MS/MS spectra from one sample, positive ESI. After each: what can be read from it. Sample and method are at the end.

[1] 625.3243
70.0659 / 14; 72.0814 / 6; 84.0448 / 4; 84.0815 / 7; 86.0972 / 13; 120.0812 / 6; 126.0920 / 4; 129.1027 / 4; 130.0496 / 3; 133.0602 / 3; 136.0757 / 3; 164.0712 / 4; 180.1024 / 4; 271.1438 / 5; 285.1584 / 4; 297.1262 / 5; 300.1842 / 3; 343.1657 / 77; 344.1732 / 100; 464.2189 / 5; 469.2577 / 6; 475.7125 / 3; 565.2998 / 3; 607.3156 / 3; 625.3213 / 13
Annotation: Small ions: 120.0812 C8H10N+, 84.0815 C5H10N+, 72.0814 C4H10N+. Observed at 177 s.

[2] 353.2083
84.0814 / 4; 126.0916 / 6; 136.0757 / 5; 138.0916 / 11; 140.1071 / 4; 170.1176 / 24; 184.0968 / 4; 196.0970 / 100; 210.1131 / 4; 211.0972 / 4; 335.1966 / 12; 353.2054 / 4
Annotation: Ion C18H29N2O5+, likely [M+H]+ of C18H28N2O5; structure open. (p = 0.78). Observed at 176 s.
Fragment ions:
  126.0916 C7H12NO+
  136.0757 C8H10NO+
  138.0916 C8H12NO+
  140.1071 C8H14NO+
  170.1176 C9H16NO2+
  184.0968 C9H14NO3+
  196.0970 C10H14NO3+
  211.0972 C11H15O4+
  335.1966 C18H27N2O4+
  353.2054 precursor

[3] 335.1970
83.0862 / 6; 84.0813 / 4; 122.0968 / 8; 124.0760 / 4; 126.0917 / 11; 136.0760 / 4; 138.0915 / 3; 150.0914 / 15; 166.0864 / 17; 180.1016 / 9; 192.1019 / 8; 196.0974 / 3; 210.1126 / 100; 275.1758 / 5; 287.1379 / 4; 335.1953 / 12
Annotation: Tentative composition C18H27N2O4+. (p = 0.50). Observed at 178 s.
Fragment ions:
  83.0862 C6H11+
  84.0813 C5H10N+
  122.0968 C8H12N+
  126.0917 C7H12NO+
  136.0760 C8H10NO+
  150.0914 C9H12NO+
  166.0864 C9H12NO2+
  180.1016 C10H14NO2+
  192.1019 C11H14NO2+
  210.1126 C11H16NO3+
  275.1758 C16H23N2O2+
  335.1953 precursor

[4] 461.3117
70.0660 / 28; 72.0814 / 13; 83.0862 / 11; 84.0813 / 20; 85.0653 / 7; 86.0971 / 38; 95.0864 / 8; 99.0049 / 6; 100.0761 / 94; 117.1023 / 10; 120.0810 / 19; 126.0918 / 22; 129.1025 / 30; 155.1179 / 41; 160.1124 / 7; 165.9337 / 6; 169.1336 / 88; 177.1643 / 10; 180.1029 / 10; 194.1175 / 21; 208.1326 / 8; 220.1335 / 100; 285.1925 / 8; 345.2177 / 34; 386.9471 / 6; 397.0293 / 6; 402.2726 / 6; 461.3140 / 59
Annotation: Tentative formulas, best first: C25H41N4O4+ 0.23. Small ions: 169.1336 C9H17N2O+, 160.1124 C11H14N+, 155.1179 C8H15N2O+, 129.1025 C6H13N2O+, 126.0918 C7H12NO+, 120.0810 C8H10N+, 117.1023 C5H13N2O+, 100.0761 C5H10NO+, 86.0971 C5H12N+, 85.0653 C5H9O+, 84.0813 C5H10N+, 83.0862 C6H11+, 72.0814 C4H10N+. Commonly read as 120.0810 (phenylalanine immonium), 86.0971 (leucine or isoleucine immonium), 84.0813 (lysine or pipecolate immonium), though other structures fit. Observed at 181 s.

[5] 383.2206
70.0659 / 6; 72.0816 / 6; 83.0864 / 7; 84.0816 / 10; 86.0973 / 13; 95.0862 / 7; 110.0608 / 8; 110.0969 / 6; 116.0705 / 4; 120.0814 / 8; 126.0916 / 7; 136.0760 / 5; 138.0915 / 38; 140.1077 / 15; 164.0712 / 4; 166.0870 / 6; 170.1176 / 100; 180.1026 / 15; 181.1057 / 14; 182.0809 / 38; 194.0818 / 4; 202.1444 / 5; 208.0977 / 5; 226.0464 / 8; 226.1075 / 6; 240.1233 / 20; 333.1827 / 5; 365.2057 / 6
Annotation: Small ions: 170.1176 C9H16NO2+, 166.0870 C9H12NO2+, 140.1077 C8H14NO+, 138.0915 C8H12NO+, 136.0760 C8H10NO+, 126.0916 C7H12NO+, 120.0814 C8H10N+, 110.0969 C7H12N+, 110.0608 C6H8NO+, 95.0862 C7H11+. Observed at 181 s.

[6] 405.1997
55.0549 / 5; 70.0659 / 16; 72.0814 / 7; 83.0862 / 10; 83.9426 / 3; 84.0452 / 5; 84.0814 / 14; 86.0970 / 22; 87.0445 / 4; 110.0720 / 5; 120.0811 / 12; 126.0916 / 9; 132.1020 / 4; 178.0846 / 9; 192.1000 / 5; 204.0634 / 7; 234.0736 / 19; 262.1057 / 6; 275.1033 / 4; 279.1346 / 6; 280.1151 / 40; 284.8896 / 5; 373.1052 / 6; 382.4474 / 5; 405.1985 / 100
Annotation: Small ions: 132.1020 C6H14NO2+, 126.0916 C7H12NO+, 120.0811 C8H10N+, 87.0445 C4H7O2+, 86.0970 C5H12N+, 84.0814 C5H10N+, 83.0862 C6H11+, 72.0814 C4H10N+, 70.0659 C4H8N+, 55.0549 C4H7+. Commonly read as 120.0811 (phenylalanine immonium), 86.0970 (leucine or isoleucine immonium), 84.0814 (lysine or pipecolate immonium), though other structures fit. Observed at 178 s.

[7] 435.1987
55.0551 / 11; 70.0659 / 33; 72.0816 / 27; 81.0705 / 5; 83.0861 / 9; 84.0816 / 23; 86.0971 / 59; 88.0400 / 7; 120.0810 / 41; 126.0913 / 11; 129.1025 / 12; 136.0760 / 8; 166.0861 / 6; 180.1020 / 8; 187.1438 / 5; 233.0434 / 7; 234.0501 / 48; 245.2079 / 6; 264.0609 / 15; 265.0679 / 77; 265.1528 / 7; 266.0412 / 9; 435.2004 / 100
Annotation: Tentative formulas, best first: C19H27N6O6+ 0.17. Small ions: 136.0760 C8H10NO+, 129.1025 C6H13N2O+, 126.0913 C7H12NO+, 120.0810 C8H10N+, 88.0400 C3H6NO2+, 86.0971 C5H12N+, 83.0861 C6H11+, 81.0705 C6H9+, 70.0659 C4H8N+. Commonly read as 120.0810 (phenylalanine immonium), 86.0971 (leucine or isoleucine immonium), 70.0659 (proline immonium), though other structures fit. Observed at 177 s.

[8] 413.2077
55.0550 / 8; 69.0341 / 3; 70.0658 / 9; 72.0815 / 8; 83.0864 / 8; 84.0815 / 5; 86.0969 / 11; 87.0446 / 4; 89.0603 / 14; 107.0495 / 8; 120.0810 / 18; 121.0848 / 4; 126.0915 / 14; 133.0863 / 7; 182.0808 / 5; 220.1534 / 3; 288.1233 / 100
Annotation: Tentative composition C23H29N2O5+. (p = 0.64). Observed at 179 s.
Fragment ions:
  55.0550 C4H7+
  70.0658 C4H8N+
  72.0815 C4H10N+
  83.0864 C6H11+
  84.0815 C5H10N+
  86.0969 C5H12N+
  107.0495 C7H7O+
  120.0810 C8H10N+
  126.0915 C7H12NO+
  182.0808 C9H12NO3+
  288.1233 C16H18NO4+

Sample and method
Species: Homo sapiens
Instrument: Q Exactive
Study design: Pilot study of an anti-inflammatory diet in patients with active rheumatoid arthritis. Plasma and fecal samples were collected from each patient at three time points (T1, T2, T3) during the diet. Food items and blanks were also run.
This injection: treatment: anti-inflammatory diet; extract: methanol-water (1:1); time: visit T2; material: feces; method: C18 reverse phase, ESI positive, Q Exactive; clinical group: rheumatoid arthritis
Dataset: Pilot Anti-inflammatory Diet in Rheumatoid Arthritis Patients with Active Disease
Keywords: rheumatoid arthritis, diet
